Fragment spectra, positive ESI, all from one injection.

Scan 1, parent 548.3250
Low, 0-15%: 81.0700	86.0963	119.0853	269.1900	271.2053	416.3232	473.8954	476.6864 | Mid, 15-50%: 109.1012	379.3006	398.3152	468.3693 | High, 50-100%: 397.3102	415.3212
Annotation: The ion is C27H50NO8S+. Eluted at 4.3 min.

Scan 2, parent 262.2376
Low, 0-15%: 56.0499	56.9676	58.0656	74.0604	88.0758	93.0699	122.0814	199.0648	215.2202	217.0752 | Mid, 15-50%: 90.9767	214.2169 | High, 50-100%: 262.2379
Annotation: The ion is C14H32NO3+. Eluted at 4.4 min.

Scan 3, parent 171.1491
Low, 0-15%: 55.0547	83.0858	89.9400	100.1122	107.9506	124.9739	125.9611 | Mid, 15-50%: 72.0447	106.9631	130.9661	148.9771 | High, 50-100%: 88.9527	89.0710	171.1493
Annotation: C9H19N2O+; most likely C9H18N2O as [M+H]+. No structure assigned. Eluted at 4.3 min.

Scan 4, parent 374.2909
Low, 0-15%: 70.0656 [C4H8N+]	81.0700 [C6H9+]	86.0967	109.1017	119.0856	156.0769	157.1003	159.1175	219.1747	297.0151	374.2902 [C20H40NO5+ (precursor)] | Mid, 15-50%: 188.1648 [C10H22NO2+]	333.0622 | High, 50-100%: 88.0758 [C4H10NO+]
Annotation: C20H40NO5+; most likely C20H39NO5 as [M+H]+. No structure assigned. A better scan would help confirm this. Eluted at 4.0 min.

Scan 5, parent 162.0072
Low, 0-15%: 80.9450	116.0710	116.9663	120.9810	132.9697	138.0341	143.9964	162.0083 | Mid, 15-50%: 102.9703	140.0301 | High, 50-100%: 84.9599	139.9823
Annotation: Likely inorganic or metal-containing ion. Eluted at 4.0 min.

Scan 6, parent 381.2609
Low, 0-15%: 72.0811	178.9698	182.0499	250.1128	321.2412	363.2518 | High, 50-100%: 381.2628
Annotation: Ion formula probably C22H37O5+. A better scan would help confirm this. Eluted at 4.3 min.

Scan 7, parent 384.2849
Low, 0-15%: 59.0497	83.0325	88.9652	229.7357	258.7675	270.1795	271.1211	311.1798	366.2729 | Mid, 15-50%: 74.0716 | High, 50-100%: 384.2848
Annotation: Ion formula probably C20H38N3O4+. A better scan would help confirm this. Eluted at 4.2 min.

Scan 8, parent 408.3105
Low, 0-15%: 81.0702	90.9771	95.0856 [C7H11+]	133.1011 [C10H13+]	145.1015 [C11H13+]	159.1170 [C12H15+]	213.1641 [C16H21+]	337.2543	353.2484	356.2672	371.2579	390.2655 | Mid, 15-50%: 373.2749 [C24H37O3+ (H2O + NH3 lost)] | High, 50-100%: 355.2638 [C24H35O2+ (2 H2O + NH3 lost)]
Annotation: Tentatively 7alpha-hydroxy-3-oxo-5beta-cholan-24-oate, CC(CCC(=O)O)C1CCC2C3C(O)CC4CC(=O)CCC4(C)C3CCC12C or a related isomer (C24H38O4, [M+NH4]+). Class: Steroids and steroid derivatives. Eluted at 4.3 min.
Structure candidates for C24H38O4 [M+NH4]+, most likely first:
Apocholic acid, CC(CCC(=O)O)C1CCC2=C3CCC4CC(O)CCC4(C)C3CC(O)C21C 0.30
7alpha-hydroxy-3-oxo-5beta-cholan-24-oate, CC(CCC(=O)O)C1CCC2C3C(O)CC4CC(=O)CCC4(C)C3CCC12C 0.12
none of these 0.58

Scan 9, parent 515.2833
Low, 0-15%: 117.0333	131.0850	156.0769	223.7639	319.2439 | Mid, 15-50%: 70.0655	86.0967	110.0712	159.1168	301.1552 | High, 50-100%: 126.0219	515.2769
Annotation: By mass alone: 159.1168 C12H15+, 131.0850 C10H11+, 110.0712 C5H8N3+, 86.0967 C5H12N+, 70.0655 C4H8N+. Commonly read as 110.0712 (histidine immonium), 86.0967 (leucine or isoleucine immonium), 70.0655 (proline immonium), though other structures fit. Formula: undetermined. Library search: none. Eluted at 4.0 min.

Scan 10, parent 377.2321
Low, 0-15%: 69.0703 [C5H9+]	72.0812	79.0548 [C6H7+]	93.0700 [C7H9+]	95.0858 [C7H11+]	97.0650 [C6H9O+]	105.0701 [C8H9+]	107.0857 [C8H11+]	121.1014 [C9H13+]	135.1174 [C10H15+]	137.0457 | Mid, 15-50%: 81.0702 [C6H9+]	377.2307 [C22H33O5+ (precursor)] | High, 50-100%: 101.0600 [C5H9O2+]
Annotation: Ion formula probably C22H33O5+. Eluted at 4.1 min.

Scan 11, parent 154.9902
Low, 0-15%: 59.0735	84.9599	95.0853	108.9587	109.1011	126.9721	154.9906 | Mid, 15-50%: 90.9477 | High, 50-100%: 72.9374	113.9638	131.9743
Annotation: Likely inorganic or metal-containing ion. Eluted at 4.2 min.

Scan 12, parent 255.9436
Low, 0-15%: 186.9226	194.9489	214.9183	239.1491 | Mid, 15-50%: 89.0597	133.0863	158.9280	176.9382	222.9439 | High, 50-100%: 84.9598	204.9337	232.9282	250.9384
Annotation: Likely inorganic or metal-containing ion. Eluted at 4.0 min.

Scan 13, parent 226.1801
Low, 0-15%: 81.0700 [C6H9+]	83.0857 [C6H11+]	95.0856 [C7H11+]	121.1010 [C9H13+]	143.9968	161.9696	163.0024	163.1482 [C12H19+ (CH5NO2 lost)] | Mid, 15-50%: 84.9600	162.0074	180.1745 [C12H22N+ (CH2O2 lost)]	208.1697 [C13H22NO+ (H2O lost)] | High, 50-100%: 90.9766	226.1804 [C13H24NO2+ (precursor)]
Annotation: Ion formula probably C13H24NO2+. Eluted at 4.3 min.

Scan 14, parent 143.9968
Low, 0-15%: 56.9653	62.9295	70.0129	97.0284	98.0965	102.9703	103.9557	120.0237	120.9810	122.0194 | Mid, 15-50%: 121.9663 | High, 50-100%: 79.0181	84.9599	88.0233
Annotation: Likely inorganic or metal-containing ion. A better scan would help confirm this. Eluted at 4.0 min.

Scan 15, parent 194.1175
Low, 0-15%: 89.0600	107.0491 [C7H7O+ (C4H9NO lost)]	136.0477	149.0602 | Mid, 15-50%: 58.0656 [C3H8N+] | High, 50-100%: 135.0442 [C8H7O2+ (C3H9N lost)]	194.1178 [C11H16NO2+ (precursor)]
Annotation: [M]+ of C11H16NO2; best candidate, uncertain: (4-carboxyphenyl)methyl-trimethylazanium, C[N+](C)(C)Cc1ccc(C(=O)O)cc1. Eluted at 4.1 min.
Structure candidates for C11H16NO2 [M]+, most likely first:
(4-carboxyphenyl)methyl-trimethylazanium, C[N+](C)(C)Cc1ccc(C(=O)O)cc1 0.58
(3-carboxyphenyl)methyl-trimethylazanium, C[N+](C)(C)Cc1cccc(C(=O)O)c1 0.06
none of these 0.36

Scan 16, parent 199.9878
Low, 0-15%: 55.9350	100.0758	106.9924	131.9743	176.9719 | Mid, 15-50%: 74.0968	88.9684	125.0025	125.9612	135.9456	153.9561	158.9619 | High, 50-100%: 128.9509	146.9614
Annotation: Likely inorganic or metal-containing ion. Eluted at 4.0 min.

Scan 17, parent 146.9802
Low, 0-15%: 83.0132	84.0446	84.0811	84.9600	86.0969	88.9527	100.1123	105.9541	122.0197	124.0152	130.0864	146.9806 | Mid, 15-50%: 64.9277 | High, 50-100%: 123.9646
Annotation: Likely inorganic or metal-containing ion. A better scan would help confirm this. Eluted at 4.2 min.

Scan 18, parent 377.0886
Low, 0-15%: 59.0497	87.0442	93.0699	95.0857	107.0859	157.0609 [C6H9N2O3+]	219.1748	220.1780	302.2682	337.0092	340.2494	345.0627 [C13H14N4NaO4S+ (CH4O lost)] | Mid, 15-50%: 281.1001 [C13H14N4NaO2+ (CH4O3S lost)] | High, 50-100%: 101.0599 [C5H9O2+]
Annotation: C14H18N4NaO5S+; most likely C14H18N4O5S as [M+Na]+. No structure assigned. Another ion of the same compound would help confirm this. Eluted at 4.1 min.

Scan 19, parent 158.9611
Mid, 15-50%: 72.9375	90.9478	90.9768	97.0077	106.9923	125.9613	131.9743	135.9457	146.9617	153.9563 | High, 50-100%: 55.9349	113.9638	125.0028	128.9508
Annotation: Likely inorganic or metal-containing ion. Eluted at 4.1 min.

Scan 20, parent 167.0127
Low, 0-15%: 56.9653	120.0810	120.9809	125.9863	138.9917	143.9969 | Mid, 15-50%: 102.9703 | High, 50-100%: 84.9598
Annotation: Likely inorganic or metal-containing ion. Eluted at 4.3 min.

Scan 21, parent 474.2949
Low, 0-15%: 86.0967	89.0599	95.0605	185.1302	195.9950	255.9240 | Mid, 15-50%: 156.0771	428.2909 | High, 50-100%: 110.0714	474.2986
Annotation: Losses from the precursor: CH2O2 to 428.2909. By mass alone: 95.0605 C5H7N2+, 89.0599 C4H9O2+, 86.0967 C5H12N+. Commonly read as 89.0599 (polyethylene glycol unit), though other structures fit. Formula: undetermined. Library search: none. Eluted at 4.0 min.

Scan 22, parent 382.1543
Low, 0-15%: 101.8728	109.1009	114.0668 [C4H8N3O+]	250.1373 [C13H20N3S+]	251.1148 | Mid, 15-50%: 194.0495 [C7H8N5S+]	364.2310	382.1552 [C16H24N5O4S+ (precursor)] | High, 50-100%: 182.0495 [C6H8N5S+]	250.1121 [C11H16N5S+ (*n1cnc2c(NCC=C(C)C)nc(SC)nc21)]
Annotation: Likely CSc1nc(NCC=C(C)C)c2ncn(C3OC(CO)C(O)C3O)c2n1 (C16H23N5O4S, [M+H]+). Class: Purine nucleosides. Eluted at 4.2 min.
Structure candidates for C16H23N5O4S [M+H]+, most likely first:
CSc1nc(NCC=C(C)C)c2ncn(C3OC(CO)C(O)C3O)c2n1 0.74
none of these 0.26

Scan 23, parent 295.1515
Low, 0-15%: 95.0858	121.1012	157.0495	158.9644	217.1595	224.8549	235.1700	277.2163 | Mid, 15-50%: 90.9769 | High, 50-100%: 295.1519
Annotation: By mass alone: 121.1012 C9H13+, 95.0858 C7H11+. Formula: undetermined. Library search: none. Eluted at 3.9 min.

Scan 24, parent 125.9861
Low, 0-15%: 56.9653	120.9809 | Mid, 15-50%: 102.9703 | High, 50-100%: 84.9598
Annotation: Likely calcium adduct ion: CaC3H4NO2+. Eluted at 4.4 min.

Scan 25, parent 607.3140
Low, 0-15%: 72.0810	86.0966 [C5H12N+]	124.0756 [C7H10NO+]	140.0682	164.0710 [C9H10NO2+]	182.0820	221.9006	335.0410	357.1810 [C20H25N2O4+]	358.1893 [C20H26N2O4+•]	531.5341 | Mid, 15-50%: 303.1708 [C17H23N2O3+] | High, 50-100%: 180.1021 [C10H14NO2+]
Annotation: C33H43N4O7+; most likely C33H42N4O7 as [M+H]+. No structure assigned. Class: Tetrapyrroles and derivatives. Eluted at 4.1 min.

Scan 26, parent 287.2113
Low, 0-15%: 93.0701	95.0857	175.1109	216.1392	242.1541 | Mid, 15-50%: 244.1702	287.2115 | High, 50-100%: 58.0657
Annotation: Formula candidates: C18H27N2O+ 0.90. Top candidate: [M+H]+ of C18H26N2O. If C18H27N2O+: fragment formulas: 244.1702 C16H22NO+, 58.0657 C3H8N+. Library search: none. Eluted at 4.1 min.

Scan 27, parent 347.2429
Low, 0-15%: 67.0547 [C5H7+]	93.0701 [C7H9+]	107.0857 [C8H11+]	133.1012 [C10H13+]	147.1173 [C11H15+]	149.0968 [C10H13O+]	153.0911 [C9H13O2+]	257.1897 [C18H25O+ (H10O5 lost)] | Mid, 15-50%: 81.0702 [C6H9+]	95.0857 [C7H11+]	109.1014 [C8H13+]	121.1016 [C9H13+] | High, 50-100%: 275.2003 [C18H27O2+ (H8O4 lost)]	293.2109 [C18H29O3+ (3 H2O lost)]
Annotation: C18H35O6+; most likely C18H34O6 as [M+H]+. No structure assigned. Class: Fatty Acyls. Eluted at 4.3 min.
Structure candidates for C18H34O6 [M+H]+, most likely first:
Phloionic acid, O=C(O)CCCCCCCC(O)C(O)CCCCCCCC(=O)O 0.30
none of these 0.70

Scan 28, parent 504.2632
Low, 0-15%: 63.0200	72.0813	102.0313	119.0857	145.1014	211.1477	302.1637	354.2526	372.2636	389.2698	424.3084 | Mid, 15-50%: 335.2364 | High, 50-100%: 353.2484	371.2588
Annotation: C24H42NO8S+; most likely C24H38O8S as [M+NH4]+. No structure assigned. Eluted at 4.2 min.

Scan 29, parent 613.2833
Low, 0-15%: 142.9385	185.1314	208.0634 [C7H14NO4S+]	209.1328	227.1433 [C16H19O+]	227.1796 [C17H23+]	319.2415	463.2748	498.2832 | Mid, 15-50%: 126.0221 [C2H8NO3S+]	180.1019 [C10H14NO2+]	480.2766 | High, 50-100%: 337.2516	462.2685
Annotation: Tentatively 3-Sulfocholyltaurine, CC(CCC(=O)NCCS(=O)(=O)O)C1CCC2C3C(O)CC4CC(OS(=O)(=O)O)CCC4(C)C3CC(O)C12C or a related isomer (C26H45NO10S2, [M+NH4]+). Class: Steroids and steroid derivatives. Eluted at 4.4 min.
Structure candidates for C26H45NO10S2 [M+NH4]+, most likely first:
3-Sulfocholyltaurine, CC(CCC(=O)NCCS(=O)(=O)O)C1CCC2C3C(O)CC4CC(OS(=O)(=O)O)CCC4(C)C3CC(O)C12C 0.28
CC(CCC(=O)NCCS(=O)(=O)O)C1CCC2C3C(OS(=O)(=O)O)CC4CC(O)CCC4(C)C3CC(O)C12C 0.14
CC(CCC(=O)NCCS(=O)(=O)O)C1CCC2C3C(O)CC4CC(O)CCC4(C)C3CC(OS(=O)(=O)O)C12C (in silico) 0.03
none of these 0.55
